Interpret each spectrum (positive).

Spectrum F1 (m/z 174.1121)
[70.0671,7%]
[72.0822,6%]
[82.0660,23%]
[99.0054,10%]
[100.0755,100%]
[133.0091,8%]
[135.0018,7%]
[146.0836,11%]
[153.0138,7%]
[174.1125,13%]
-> Ion C8H16NO3+, likely [M+H]+ of C8H15NO3; structure open. A better scan would help confirm this. Confidence 0.82. Retention time: 19 s.
Peak formulas, by exact mass: 82.0660 = C5H8N+; 100.0755 = C5H10NO+; 174.1125 = C8H16NO3+ precursor

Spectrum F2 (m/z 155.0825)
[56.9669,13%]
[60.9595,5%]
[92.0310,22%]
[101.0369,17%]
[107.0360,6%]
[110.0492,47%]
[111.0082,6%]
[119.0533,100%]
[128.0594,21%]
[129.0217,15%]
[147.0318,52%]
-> Best ion formula, uncertain: C7H11N2O2+. May be an in-source fragment. Some main peaks are unassigned, so the spectrum may be mixed. Retention time: 24 s.

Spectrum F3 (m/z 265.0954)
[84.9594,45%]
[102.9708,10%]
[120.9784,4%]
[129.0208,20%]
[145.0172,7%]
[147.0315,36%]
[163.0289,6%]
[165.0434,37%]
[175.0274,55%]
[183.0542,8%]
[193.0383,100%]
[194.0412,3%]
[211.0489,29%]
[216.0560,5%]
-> Reads as calcium adduct ion (CaC9H21O6+). Confidence 0.94. Retention time: 25 s.

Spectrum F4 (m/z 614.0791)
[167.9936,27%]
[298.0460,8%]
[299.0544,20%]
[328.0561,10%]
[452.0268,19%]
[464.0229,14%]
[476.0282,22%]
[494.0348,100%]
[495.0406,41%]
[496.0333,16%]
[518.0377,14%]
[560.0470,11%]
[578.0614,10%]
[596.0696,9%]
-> Precursor loses 3 H2O to 560.0470, C6H10O5 to 452.0268. Retention time: 275 s.

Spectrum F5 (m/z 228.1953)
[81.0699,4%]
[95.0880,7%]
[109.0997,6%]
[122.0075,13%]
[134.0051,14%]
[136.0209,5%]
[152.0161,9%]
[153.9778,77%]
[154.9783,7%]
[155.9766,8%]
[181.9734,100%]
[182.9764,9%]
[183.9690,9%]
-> Best ion formula, uncertain: C13H26NO2+. Some main peaks are unassigned, so the spectrum may be mixed. Retention time: 327 s.

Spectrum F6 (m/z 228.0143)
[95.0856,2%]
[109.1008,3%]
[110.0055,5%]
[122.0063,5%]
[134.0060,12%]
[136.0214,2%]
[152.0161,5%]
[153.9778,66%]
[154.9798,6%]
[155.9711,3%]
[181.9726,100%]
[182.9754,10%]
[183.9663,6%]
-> Tentatively 2-ethylsulfonyl-1,3-benzothiazole, CCS(=O)(=O)c1nc2ccccc2s1 (C9H9NO2S2, [M+H]+). Confidence 0.54. Retention time: 329 s.
Peak formulas, by exact mass: 110.0055 = C5H4NS+; 122.0063 = C6H4NS+; 134.0060 = C7H4NS+; 152.0161 = C7H6NOS+; 153.9778 = C6H4NS2+; 181.9726 = C7H4NOS2+
Possible structures for C9H9NO2S2 [M+H]+ (probability): 2-ethylsulfonyl-1,3-benzothiazole, CCS(=O)(=O)c1nc2ccccc2s1: 0.54; none of these: 0.46

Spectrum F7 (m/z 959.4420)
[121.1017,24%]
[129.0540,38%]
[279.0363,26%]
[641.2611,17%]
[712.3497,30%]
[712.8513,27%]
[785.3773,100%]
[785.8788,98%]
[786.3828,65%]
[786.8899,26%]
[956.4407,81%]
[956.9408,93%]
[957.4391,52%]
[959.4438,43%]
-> Fragments with one fitting formula: 121.1017 C9H13+. Retention time: 333 s.

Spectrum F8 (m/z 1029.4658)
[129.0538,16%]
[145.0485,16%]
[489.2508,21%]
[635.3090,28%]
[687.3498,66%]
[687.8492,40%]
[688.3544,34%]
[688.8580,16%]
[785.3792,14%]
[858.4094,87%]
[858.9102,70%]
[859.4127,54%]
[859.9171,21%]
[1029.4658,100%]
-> Unknown. Retention time: 340 s.

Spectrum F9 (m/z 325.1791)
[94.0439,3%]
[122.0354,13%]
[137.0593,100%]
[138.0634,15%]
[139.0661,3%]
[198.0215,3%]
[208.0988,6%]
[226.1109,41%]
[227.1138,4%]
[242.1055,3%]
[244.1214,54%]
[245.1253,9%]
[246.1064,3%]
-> Formula candidates: C16H26ClN4O+ (score 0.15, explains 62%). Retention time: 370 s.

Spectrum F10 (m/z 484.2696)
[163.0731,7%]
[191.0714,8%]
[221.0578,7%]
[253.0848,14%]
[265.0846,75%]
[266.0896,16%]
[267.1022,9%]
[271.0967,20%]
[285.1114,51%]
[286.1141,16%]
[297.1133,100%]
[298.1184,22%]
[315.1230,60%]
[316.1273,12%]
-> Best ion formula, uncertain: C28H38NO6+. Confidence 0.67. Retention time: 397 s.
Peak formulas, by exact mass: 191.0714 = C11H11O3+; 253.0848 = C16H13O3+; 265.0846 = C17H13O3+; 267.1022 = C17H15O3+; 271.0967 = C16H15O4+; 285.1114 = C17H17O4+; 297.1133 = C18H17O4+; 315.1230 = C18H19O5+

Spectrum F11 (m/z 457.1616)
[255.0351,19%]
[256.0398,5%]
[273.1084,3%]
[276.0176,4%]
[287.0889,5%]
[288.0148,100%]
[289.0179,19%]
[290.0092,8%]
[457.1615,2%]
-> No annotation. Retention time: 412 s.

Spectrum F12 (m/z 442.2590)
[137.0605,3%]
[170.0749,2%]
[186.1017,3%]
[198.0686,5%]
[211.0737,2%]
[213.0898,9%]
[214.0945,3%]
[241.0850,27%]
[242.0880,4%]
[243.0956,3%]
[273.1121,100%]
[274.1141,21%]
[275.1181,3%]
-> Best ion formula, uncertain: C26H36NO5+. Confidence 0.71. Retention time: 412 s.
Peak formulas, by exact mass: 213.0898 = C14H13O2+; 241.0850 = C15H13O3+; 273.1121 = C16H17O4+

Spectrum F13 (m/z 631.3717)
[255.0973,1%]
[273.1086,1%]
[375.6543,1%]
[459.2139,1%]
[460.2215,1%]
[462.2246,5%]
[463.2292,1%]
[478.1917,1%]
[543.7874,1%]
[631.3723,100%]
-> Ion C36H52N2NaO6+, likely [M+Na]+ of C36H52N2O6; structure open. Likely class: Benzene and substituted derivatives. Confidence 0.85. Retention time: 458 s.
Peak formulas, by exact mass: 255.0973 = C11H15N2O5+; 459.2139 = C27H32NaO5+; 460.2215 = C27H33NaO5+•; 631.3723 = C36H52N2NaO6+ precursor
Possible structures for C36H52N2O6 [M+Na]+ (probability): COc1cc(CNC(=O)CCCCC=CC(C)C)cc(-c2cc(CNC(=O)CCCCC=CC(C)C)cc(OC)c2O)c1O: 0.44; COc1cc(CNC(=O)CCCCC=CC(C)C)ccc1Oc1cc(CNC(=O)CCCCC=CC(C)C)cc(OC)c1O: 0.13; COc1cc(CNC(=O)CCCCC=CC(C)C)cc(-c2c(CNC(=O)CCCCC=CC(C)C)ccc(O)c2OC)c1O: 0.08; COc1c(O)ccc(CNC(=O)CCCCC=CC(C)C)c1-c1c(CNC(=O)CCCCCC=C(C)C)ccc(O)c1OC: 0.06; none of these: 0.29

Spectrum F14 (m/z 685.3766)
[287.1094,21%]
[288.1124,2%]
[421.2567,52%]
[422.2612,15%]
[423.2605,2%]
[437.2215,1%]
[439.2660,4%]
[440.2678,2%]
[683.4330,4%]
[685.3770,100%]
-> Best ion formula, uncertain: C33H58NaO13+. Confidence 0.72. Retention time: 464 s.
Peak formulas, by exact mass: 287.1094 = C11H20NaO7+; 439.2660 = C22H40NaO7+; 685.3770 = C33H58NaO13+ precursor

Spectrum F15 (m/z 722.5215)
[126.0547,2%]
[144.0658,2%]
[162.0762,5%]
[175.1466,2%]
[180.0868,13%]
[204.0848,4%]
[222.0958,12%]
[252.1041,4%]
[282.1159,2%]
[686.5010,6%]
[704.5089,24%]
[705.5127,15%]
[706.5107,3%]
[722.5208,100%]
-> Ion C41H72NO9+, likely [M+H]+ of C41H71NO9; structure open. Confidence 0.75. Retention time: 470 s.
Peak formulas, by exact mass: 126.0547 = C6H8NO2+; 144.0658 = C6H10NO3+; 162.0762 = C6H12NO4+; 180.0868 = C6H14NO5+; 222.0958 = C8H16NO6+; 686.5010 = C41H68NO7+; 704.5089 = C41H70NO8+; 722.5208 = C41H72NO9+ precursor
Possible structures for C41H71NO9 [M+H]+ (probability): CC(CC(O)C(O)C(O)C(O)COC1C(N)C(O)C(O)C1(O)CO)C1CCC2(C)C1CCC1(C)C2CCC2C3(C)CCCC(C)(C)C3C=CC21C (in silico): 0.17; none of these: 0.83

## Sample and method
Source given for the study: food metagenome
MS platform: maXis
Run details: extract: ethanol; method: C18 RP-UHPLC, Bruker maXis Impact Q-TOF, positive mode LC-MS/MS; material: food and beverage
Dataset: Global Foodomics dataset 3500
Repository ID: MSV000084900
